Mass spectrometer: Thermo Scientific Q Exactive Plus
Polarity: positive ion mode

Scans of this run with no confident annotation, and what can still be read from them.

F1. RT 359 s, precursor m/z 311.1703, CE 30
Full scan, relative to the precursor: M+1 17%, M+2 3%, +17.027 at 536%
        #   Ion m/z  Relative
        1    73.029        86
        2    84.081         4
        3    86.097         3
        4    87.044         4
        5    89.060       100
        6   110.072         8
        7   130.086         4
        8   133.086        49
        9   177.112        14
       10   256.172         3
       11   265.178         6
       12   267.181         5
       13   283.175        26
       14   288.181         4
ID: [M+H]+ of C13H26O8; best candidate, uncertain: O=COCCOCCOCCOCCOCCOCCO. Class: Carboxylic acids and derivatives.
Ranked candidates for C13H26O8 [M+H]+: O=COCCOCCOCCOCCOCCOCCO: 0.70 | O=C(O)CCOCCOCCOCCOCCOCCO: 0.03 | not listed: 0.27
Peak assignments: m/z 73.029 C3H5O2+ | m/z 89.060 C4H9O2+ | m/z 177.112 C8H17O4+ loss of C5H10O4 | m/z 267.181 C12H27O6+ loss of CO2 | m/z 283.175 C12H27O7+ loss of CO

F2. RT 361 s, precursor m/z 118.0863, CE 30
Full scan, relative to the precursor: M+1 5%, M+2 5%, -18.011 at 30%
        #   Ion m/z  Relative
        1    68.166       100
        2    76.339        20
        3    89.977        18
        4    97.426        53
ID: Best ion formula, uncertain: C5H12NO2+. A better scan would help confirm this. Some main peaks are unassigned, so the spectrum may be mixed.

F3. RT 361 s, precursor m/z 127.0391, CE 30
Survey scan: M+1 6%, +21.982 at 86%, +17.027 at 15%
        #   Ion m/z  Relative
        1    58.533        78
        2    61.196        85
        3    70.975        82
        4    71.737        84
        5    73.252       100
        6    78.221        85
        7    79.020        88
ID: Best ion formula, uncertain: C6H7O3+. Possibly formed in the source. Some main peaks are unassigned, so the spectrum may be mixed.

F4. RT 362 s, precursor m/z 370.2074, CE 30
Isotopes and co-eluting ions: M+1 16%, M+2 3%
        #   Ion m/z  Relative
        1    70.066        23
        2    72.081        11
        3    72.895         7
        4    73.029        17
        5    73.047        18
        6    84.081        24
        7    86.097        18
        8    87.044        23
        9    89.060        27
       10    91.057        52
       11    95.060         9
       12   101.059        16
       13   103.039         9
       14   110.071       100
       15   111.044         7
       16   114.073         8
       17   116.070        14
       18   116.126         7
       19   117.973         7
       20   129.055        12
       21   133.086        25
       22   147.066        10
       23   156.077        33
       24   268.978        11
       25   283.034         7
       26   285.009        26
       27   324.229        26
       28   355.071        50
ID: Small ions: 156.077 C6H10N3O2+, 129.055 C6H9O3+, 116.070 C5H10NO2+, 111.044 C6H7O2+, 110.071 C5H8N3+, 103.039 C4H7O3+, 95.060 C5H7N2+, 89.060 C4H9O2+, 87.044 C4H7O2+, 86.097 C5H12N+, 84.081 C5H10N+, 73.029 C3H5O2+, 72.081 C4H10N+, 70.066 C4H8N+.

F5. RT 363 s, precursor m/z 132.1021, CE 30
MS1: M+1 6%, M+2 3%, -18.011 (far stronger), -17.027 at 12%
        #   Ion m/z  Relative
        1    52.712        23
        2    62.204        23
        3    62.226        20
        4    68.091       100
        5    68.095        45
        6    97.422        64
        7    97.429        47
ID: Best ion formula, uncertain: C6H14NO2+. This ion alone may not settle the call. Some main peaks are unassigned, so the spectrum may be mixed.

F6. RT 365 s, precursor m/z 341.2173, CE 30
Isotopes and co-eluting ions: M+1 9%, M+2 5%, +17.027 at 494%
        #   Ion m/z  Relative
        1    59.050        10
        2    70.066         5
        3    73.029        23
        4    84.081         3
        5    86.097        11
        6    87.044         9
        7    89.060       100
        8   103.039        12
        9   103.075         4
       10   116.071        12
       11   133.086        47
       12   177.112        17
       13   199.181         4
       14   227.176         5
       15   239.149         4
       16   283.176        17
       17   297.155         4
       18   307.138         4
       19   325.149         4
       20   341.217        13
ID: Ranked ion formulas (unconfirmed): C16H29N4O4+ 0.16. Small ions: 116.071 C5H10NO2+, 103.039 C4H7O3+, 89.060 C4H9O2+, 87.044 C4H7O2+, 86.097 C5H12N+, 73.029 C3H5O2+, 70.066 C4H8N+, 59.050 C3H7O+.

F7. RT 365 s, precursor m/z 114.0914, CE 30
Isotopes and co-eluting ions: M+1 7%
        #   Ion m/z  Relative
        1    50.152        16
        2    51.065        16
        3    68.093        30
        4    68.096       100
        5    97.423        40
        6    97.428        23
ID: Best ion formula, uncertain: C6H12NO+. Some main peaks are unassigned, so the spectrum may be mixed.

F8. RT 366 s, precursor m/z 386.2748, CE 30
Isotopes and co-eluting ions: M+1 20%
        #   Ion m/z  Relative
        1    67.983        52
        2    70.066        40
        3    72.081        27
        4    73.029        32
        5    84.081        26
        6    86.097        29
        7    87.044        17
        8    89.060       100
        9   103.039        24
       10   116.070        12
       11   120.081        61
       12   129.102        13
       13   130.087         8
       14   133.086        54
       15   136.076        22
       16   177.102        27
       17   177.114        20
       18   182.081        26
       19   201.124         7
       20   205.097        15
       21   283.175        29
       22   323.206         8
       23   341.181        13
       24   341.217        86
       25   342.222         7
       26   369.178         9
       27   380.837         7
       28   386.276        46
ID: Neutral losses: C2H7N to 341.217. Small ions: 136.076 C8H10NO+, 130.087 C6H12NO2+, 129.102 C6H13N2O+, 120.081 C8H10N+, 116.070 C5H10NO2+, 103.039 C4H7O3+, 89.060 C4H9O2+, 87.044 C4H7O2+, 86.097 C5H12N+, 84.081 C5H10N+, 73.029 C3H5O2+, 72.081 C4H10N+, 70.066 C4H8N+.

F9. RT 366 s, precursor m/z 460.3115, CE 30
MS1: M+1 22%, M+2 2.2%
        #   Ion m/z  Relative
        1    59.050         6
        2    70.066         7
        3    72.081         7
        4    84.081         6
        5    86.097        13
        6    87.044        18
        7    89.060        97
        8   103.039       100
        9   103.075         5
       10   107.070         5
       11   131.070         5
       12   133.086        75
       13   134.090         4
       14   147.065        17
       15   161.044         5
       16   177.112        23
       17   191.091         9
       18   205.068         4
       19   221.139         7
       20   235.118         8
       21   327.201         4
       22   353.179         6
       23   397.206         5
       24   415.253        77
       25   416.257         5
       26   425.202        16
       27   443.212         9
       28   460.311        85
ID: [M+NH4]+ of C20H42O10; best candidate, uncertain: PEG-10EO, CCOCCOCCOCCOCCOCCOCCOCCOCCOCCO. Class: Organooxygen compounds.
Ranked candidates for C20H42O10 [M+NH4]+: PEG-10EO, CCOCCOCCOCCOCCOCCOCCOCCOCCOCCO: 0.51 | not listed: 0.49
Peak assignments: m/z 59.050 C3H7O+ | m/z 87.044 C4H7O2+ | m/z 89.060 C4H9O2+ | m/z 103.039 C4H7O3+ | m/z 103.075 C5H11O2+ | m/z 107.070 C4H11O3+ | m/z 131.070 C6H11O3+ | m/z 147.065 C6H11O4+ | m/z 161.044 C6H9O5+ | m/z 177.112 C8H17O4+ | m/z 191.091 C8H15O5+ | m/z 235.118 C10H19O6+ | m/z 415.253 C18H39O10+ loss of C2H7N | m/z 460.311 C20H46NO10+ precursor

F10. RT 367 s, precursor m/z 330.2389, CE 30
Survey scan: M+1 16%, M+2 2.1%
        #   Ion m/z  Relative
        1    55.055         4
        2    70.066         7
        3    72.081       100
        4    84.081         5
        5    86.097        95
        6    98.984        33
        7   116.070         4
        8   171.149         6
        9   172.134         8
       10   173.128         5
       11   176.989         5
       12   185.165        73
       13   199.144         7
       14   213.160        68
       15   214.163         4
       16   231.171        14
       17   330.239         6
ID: Tentatively Val-Val-Ile, CCC(C)C(NC(=O)C(NC(=O)C(N)C(C)C)C(C)C)C(=O)O or a related isomer (C16H31N3O4, [M+H]+).
Ranked candidates for C16H31N3O4 [M+H]+: Val-Val-Ile, CCC(C)C(NC(=O)C(NC(=O)C(N)C(C)C)C(C)C)C(=O)O: 0.21 | Val-Ile-Val, CCC(C)C(NC(=O)C(N)C(C)C)C(=O)NC(C(=O)O)C(C)C: 0.13 | not listed: 0.66
Peak assignments: m/z 70.066 C4H8N+ | m/z 72.081 C4H10N+ | m/z 84.081 C5H10N+ | m/z 86.097 C5H12N+ | m/z 171.149 C9H19N2O+ loss of C7H13NO3 | m/z 172.134 C9H18NO2+ loss of C7H14N2O2 | m/z 173.128 C8H17N2O2+ loss of C8H15NO2 | m/z 185.165 C10H21N2O+ loss of C6H11NO3 | m/z 199.144 C10H19N2O2+ loss of C6H13NO2 | m/z 213.160 C11H21N2O2+ loss of C5H11NO2 | m/z 231.171 C11H23N2O3+ loss of C5H9NO | m/z 330.239 C16H32N3O4+ precursor

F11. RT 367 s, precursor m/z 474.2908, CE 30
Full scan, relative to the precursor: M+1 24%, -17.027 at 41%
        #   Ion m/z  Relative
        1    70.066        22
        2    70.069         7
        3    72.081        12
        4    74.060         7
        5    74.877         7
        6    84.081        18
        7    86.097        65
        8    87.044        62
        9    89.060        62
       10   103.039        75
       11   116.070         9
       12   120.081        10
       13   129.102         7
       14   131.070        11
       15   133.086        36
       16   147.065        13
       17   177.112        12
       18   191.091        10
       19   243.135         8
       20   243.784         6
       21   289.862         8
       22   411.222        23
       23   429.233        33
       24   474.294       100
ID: Ranked ion formulas (unconfirmed): C20H44NO11+ 0.64. If C20H44NO11+: fragment formulas: 429.233 C18H37O11+, 411.222 C18H35O10+, 191.091 C8H15O5+, 177.112 C8H17O4+, 147.065 C6H11O4+, 131.070 C6H11O3+, 103.039 C4H7O3+, 89.060 C4H9O2+, 87.044 C4H7O2+. Neutral losses: C2H7N to 429.233.

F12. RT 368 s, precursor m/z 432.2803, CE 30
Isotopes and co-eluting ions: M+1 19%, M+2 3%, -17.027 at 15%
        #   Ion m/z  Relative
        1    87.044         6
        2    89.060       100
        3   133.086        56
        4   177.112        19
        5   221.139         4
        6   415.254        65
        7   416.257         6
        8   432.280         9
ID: [M+NH4]+ of C18H38O10, probably Nonaethylene glycol, OCCOCCOCCOCCOCCOCCOCCOCCOCCO. Class: Organooxygen compounds.
Ranked candidates for C18H38O10 [M+NH4]+: Nonaethylene glycol, OCCOCCOCCOCCOCCOCCOCCOCCOCCO: 0.88 | not listed: 0.12
Peak assignments: m/z 87.044 C4H7O2+ | m/z 89.060 C4H9O2+ from *CCOCCO | m/z 177.112 C8H17O4+ from *CCOCCOCCOCCO | m/z 221.139 C10H21O5+ from *CCOCCOCCOCCOCCO | m/z 415.254 C18H39O10+ loss of NH3 | m/z 432.280 C18H42NO10+ precursor

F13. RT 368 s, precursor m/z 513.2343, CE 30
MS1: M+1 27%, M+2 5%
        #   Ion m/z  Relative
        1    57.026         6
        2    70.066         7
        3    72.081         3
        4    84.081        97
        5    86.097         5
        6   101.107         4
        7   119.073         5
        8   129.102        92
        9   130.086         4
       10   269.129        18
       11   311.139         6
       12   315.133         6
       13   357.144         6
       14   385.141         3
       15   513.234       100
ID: Best ion formula, uncertain: C26H33N4O7+.
Peak assignments: m/z 70.066 C4H8N+ | m/z 84.081 C5H10N+ | m/z 86.097 C5H12N+ | m/z 129.102 C6H13N2O+ | m/z 269.129 C16H17N2O2+ | m/z 311.139 C18H19N2O3+ | m/z 315.133 C17H19N2O4+ loss of C9H14N2O3 | m/z 357.144 C19H21N2O5+ loss of C7H12N2O2 | m/z 513.234 C26H33N4O7+ precursor

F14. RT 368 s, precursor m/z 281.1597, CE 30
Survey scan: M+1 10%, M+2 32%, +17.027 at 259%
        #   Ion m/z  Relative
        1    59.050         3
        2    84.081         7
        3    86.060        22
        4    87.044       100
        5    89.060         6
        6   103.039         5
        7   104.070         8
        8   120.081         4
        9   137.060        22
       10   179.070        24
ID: Ion C12H25O7+, likely [M+H]+ of C12H24O7; structure open.
Ranked candidates for C12H24O7 [M+H]+: O=CCOCCOCCOCCOCCOCCO: 0.04 | 1,4,7,10,13,16-hexaoxacyclooctadecan-2-ol, OC1COCCOCCOCCOCCOCCO1: 0.04 | CC(=O)OCCOCCOCCOCCOCCO (in silico): 0.04 | not listed: 0.88
Peak assignments: m/z 87.044 C4H7O2+ loss of C8H18O5 | m/z 89.060 C4H9O2+ loss of C8H16O5 | m/z 103.039 C4H7O3+ loss of C8H18O4 | m/z 137.060 C8H9O2+ loss of C4H16O5 | m/z 179.070 C10H11O3+ loss of C2H14O4

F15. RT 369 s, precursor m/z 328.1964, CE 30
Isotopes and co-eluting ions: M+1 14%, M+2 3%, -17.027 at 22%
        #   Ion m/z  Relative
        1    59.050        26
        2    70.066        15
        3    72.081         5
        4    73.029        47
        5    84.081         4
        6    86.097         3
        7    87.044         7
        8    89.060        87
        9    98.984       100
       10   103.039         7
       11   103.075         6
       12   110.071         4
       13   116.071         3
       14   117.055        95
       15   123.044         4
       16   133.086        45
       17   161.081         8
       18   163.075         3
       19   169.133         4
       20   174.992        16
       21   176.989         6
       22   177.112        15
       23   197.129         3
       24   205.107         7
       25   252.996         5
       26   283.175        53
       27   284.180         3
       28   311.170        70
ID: Ion C13H30NO8+, likely [M+NH4]+ of C13H26O8; structure open.
Ranked candidates for C13H26O8 [M+NH4]+: O=COCCOCCOCCOCCOCCOCCO: 0.45 | COC(=O)COCCOCCOCCOCCOCCO: 0.11 | not listed: 0.44
Peak assignments: m/z 59.050 C3H7O+ | m/z 73.029 C3H5O2+ | m/z 87.044 C4H7O2+ | m/z 89.060 C4H9O2+ | m/z 103.039 C4H7O3+ | m/z 103.075 C5H11O2+ | m/z 117.055 C5H9O3+ | m/z 161.081 C7H13O4+ loss of C6H17NO4 | m/z 177.112 C8H17O4+ loss of C5H13NO4 | m/z 283.175 C12H27O7+ loss of CH3NO | m/z 311.170 C13H27O8+ loss of NH3
